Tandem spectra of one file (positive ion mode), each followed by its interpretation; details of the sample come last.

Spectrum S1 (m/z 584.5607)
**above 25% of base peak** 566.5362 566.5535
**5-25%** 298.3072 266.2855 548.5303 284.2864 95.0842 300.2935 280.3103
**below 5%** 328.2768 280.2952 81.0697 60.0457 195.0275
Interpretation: Composition C36H74NO4+; not identified further. Another ion of the same compound would help confirm this. Much of the strong signal is not assigned to this ion. RT 673 s.

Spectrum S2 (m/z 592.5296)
**above 25% of base peak** 574.5158 [C37H68NO3+ (H2O lost)] 556.5087 [C37H66NO2+ (2 H2O lost)] 276.2673 [C19H34N+] 280.2650 [C18H34NO+] 538.4935
**5-25%** 510.5005 388.3581 [C26H46NO+] 305.2633 376.3254 290.2823 [C20H36N+] 304.3020 [C21H38N+] 394.3305 [C24H44NO3+] 346.3126 [C23H40NO+] 259.2429 [C19H31+] 304.2616 526.5054 334.2379 328.3253 389.3554 294.2830 336.2800 538.4651 310.3173 575.2828
**below 5%** 252.2278 574.4320 83.0867 [C6H11+] 575.3972 355.0717 510.4733 347.3084 137.0985 105.0705 81.0712 353.1487 544.5095
Interpretation: Likely the lipid Cer 37:3;O3 (C37H69NO4, [M+H]+). Estimated probability 0.73. RT 675 s.

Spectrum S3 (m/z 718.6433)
**above 25% of base peak** 665.5956 [C44H77N2O2+ (2 H2O + NH3 lost)] 701.6164 [C44H81N2O4+ (NH3 lost)] 384.3256 401.3525 [C26H45N2O+]
**5-25%** 683.6093 [C44H79N2O3+ (H2O + NH3 lost)] 355.2964 [C20H39N2O3+]
**below 5%** 367.3023 666.5999
Interpretation: Ion C44H84N3O4+, likely [M+NH4]+ of C44H80N2O4; structure open. Estimated probability 0.72. RT 669 s.
Structure candidates for C44H80N2O4 [M+NH4]+, most likely first: CCCCCCC(O)CCCCCCCCCCC(=O)NCc1cccc(CNC(=O)CCCCCCCCCCC(O)CCCCCC)c1 (0.30); CCCCCCC(O)CCCCCCCCCCC(=O)NCc1ccc(CNC(=O)CCCCCCCCCCC(O)CCCCCC)cc1 (0.08); none of these (0.62)

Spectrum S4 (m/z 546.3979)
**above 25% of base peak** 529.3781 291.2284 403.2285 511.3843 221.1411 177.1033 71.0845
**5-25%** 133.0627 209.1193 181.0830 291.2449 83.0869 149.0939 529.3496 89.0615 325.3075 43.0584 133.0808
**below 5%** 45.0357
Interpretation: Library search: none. No confident formula. Fragments with one fitting formula: 83.0869 C6H11+, 71.0845 C5H11+. RT 669 s.

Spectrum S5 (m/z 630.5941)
**above 25% of base peak** 358.3076 613.5640 [C40H73N2O2+ (NH3 lost)] 375.3358 [C24H43N2O+]
**5-25%** 105.0687 [C8H9+] 612.5486 133.0818 613.5112 613.4570 551.3785
**below 5%** 89.0594 386.3370
Interpretation: Ion C40H76N3O2+, likely [M+NH4]+ of C40H72N2O2; structure open. This scan alone may not settle the call. Estimated probability 0.77. RT 675 s.
Structure candidates for C40H72N2O2 [M+NH4]+, most likely first: CCCCCCCCCCCCCCCC(=O)NCc1cccc(CNC(=O)CCCCCCCCCCCCCCC)c1 (0.22); CCCCCCCCCCCCCCCC(=O)NCc1ccc(CNC(=O)CCCCCCCCCCCCCCC)cc1 (0.19); none of these (0.59)

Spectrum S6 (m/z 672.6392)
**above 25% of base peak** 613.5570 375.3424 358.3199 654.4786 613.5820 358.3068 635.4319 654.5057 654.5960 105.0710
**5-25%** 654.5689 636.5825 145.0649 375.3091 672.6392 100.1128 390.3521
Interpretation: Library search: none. No confident formula. Fragments with one fitting formula: 105.0710 C8H9+, 100.1128 C6H14N+. RT 675 s.

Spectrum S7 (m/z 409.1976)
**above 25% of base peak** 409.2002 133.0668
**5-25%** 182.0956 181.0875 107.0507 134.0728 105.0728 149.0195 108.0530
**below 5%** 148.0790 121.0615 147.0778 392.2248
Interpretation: Composition C23H30NaO5+; not identified further. Another ion of the same compound would help confirm this. RT 670 s.

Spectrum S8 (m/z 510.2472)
**above 25% of base peak** 133.0648 [C9H9O+] 163.0750 [C10H11O2+] 107.0484 [C7H7O+] 145.0626 237.0879 510.2450 [C29H36NO7+ precursor] 121.0644 [C8H9O+] 171.0826 325.1364 277.1219 [C19H17O2+] 475.2289 105.0704 [C8H9+] 225.0874 119.0497 [C8H7O+]
**5-25%** 193.0826 475.2096 [C29H31O6+ (H2O + NH3 lost)] 251.1050 [C17H15O2+] 225.1039 159.0796 [C11H11O+] 343.1569 181.0935 269.1141 149.0577 145.1043 195.0344 147.0820 [C10H11O+] 219.1001 [C13H15O3+] 91.0588 131.0462 469.3354 181.0821
**below 5%** 207.1062
Interpretation: Ion C29H36NO7+, likely [M+NH4]+ of C29H32O7; structure open. Likely class: Benzene and substituted derivatives. This scan alone may not settle the call. Estimated probability 0.83. RT 669 s.

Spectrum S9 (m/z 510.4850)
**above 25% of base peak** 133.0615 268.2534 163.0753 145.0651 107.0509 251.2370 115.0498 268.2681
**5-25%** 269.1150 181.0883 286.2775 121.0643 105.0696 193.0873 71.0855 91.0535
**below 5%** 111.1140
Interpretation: Tentative composition C32H64NO3+. This scan alone may not settle the call. RT 678 s.

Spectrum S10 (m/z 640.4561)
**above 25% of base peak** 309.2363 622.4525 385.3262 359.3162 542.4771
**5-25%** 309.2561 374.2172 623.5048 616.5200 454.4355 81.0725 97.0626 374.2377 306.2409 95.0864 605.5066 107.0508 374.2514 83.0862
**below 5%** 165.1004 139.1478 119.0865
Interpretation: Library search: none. No confident formula. Neutral losses: H3PO4 to 542.4771. Fragments with one fitting formula: 95.0864 C7H11+, 83.0862 C6H11+. RT 678 s.

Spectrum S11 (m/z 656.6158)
**above 25% of base peak** 283.2658 [C18H35O2+] 339.3270 [C22H43O2+] 265.2558 639.5991 [C40H79O5+ (NH3 lost)] 621.5907 247.2440 [C18H31+]
**5-25%** 185.1575 358.3047 227.2037 105.0692 [C8H9+] 177.1662 135.1156 [C10H15+] 213.1923 153.1330 167.1476 639.4301 127.1131 [C8H15O+] 209.1948 191.1795 [C14H23+]
**below 5%** 171.1347 639.5786 57.0735 95.0886 639.5676 621.5680 139.1121 129.0938 509.4500 384.3286 355.2714
Interpretation: Ion C40H82NO5+, likely [M+NH4]+ of C40H78O5; structure open. This scan alone may not settle the call. Estimated probability 0.80. RT 673 s.

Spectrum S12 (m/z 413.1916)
**above 25% of base peak** 301.1415 109.0653 [C7H9O+] 189.0112
**5-25%** 100.1105
Interpretation: Ion C22H30NaO6+, likely [M+Na]+ of C22H30O6; structure open. Another ion of the same compound would help confirm this. Estimated probability 0.78. RT 670 s.

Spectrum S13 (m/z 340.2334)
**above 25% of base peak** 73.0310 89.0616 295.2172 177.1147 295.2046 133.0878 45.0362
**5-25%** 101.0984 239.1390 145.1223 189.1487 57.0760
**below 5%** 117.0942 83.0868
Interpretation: Tentative composition C15H34NO7+. This spectrum alone may not be enough to confirm it. Much of the strong signal is not assigned to this ion. RT 672 s.

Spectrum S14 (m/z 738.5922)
**above 25% of base peak** 549.4858 [C35H65O4+] 738.5822 [C43H80NO8+ precursor] 675.6615
**5-25%** 549.5176 647.6456 381.3812 665.6208 558.5145 [C33H68NO5+] 693.6785 693.7046 665.6406 721.6262 647.6856 643.6085 558.5412 100.1139
**below 5%** 97.1017 [C7H13+] 276.2731 115.0886 721.6547 665.6722 647.5903
Interpretation: Tentative composition C43H80NO8+. Another ion of the same compound would help confirm this. Estimated probability 0.59. RT 673 s.

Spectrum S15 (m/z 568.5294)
**above 25% of base peak** 550.5145 278.2863 [C19H36N+] 264.2694 [C18H34N+] 326.2693 [C19H36NO3+] 266.2852 [C18H36N+] 520.5238 550.5451
**5-25%** 520.5089 [C34H66NO2+ (CH4O2 lost)] 532.5016 568.5363 [C35H70NO4+ precursor] 81.0717 275.2765 [C20H35+] 102.1298 95.0858 [C7H11+] 532.5287
**below 5%** 109.0982 71.0871 [C5H11+] 504.5147 76.0407
Interpretation: Composition C35H70NO4+; not identified further. Estimated probability 1.00. RT 670 s.

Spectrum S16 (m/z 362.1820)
**above 25% of base peak** 345.1517 155.0692 [C8H11O3+] 217.1087 [C10H17O5+] 111.0452 [C6H7O2+] 173.0798 [C8H13O4+]
**5-25%** 83.0496 [C5H7O+] 55.0578 89.0235 [C3H5O3+] 129.0513
**below 5%** 81.0521 173.0947 80.0496
Interpretation: Ion C16H28NO8+, likely [M+NH4]+ of C16H24O8; structure open. Likely class: Carboxylic acids and derivatives. Estimated probability 0.98. RT 670 s.
Structure candidates for C16H24O8 [M+NH4]+, most likely first: 1,4,11,14-tetraoxacycloicosane-5,10,15,20-tetrone, O=C1CCCCC(=O)OCCOC(=O)CCCCC(=O)OCCO1 (0.33); 1,6,11,16-tetraoxacycloicosane-2,5,12,15-tetrone, O=C1CCC(=O)OCCCCOC(=O)CCC(=O)OCCCCO1 (0.03); none of these (0.64)

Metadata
Source given for the study: unidentified soil organisms
Instrument: TripleTOF 5600
Run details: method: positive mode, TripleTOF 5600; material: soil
Study: Nitrogen deposition soil samples
Keywords: untargeted soil metabolomics
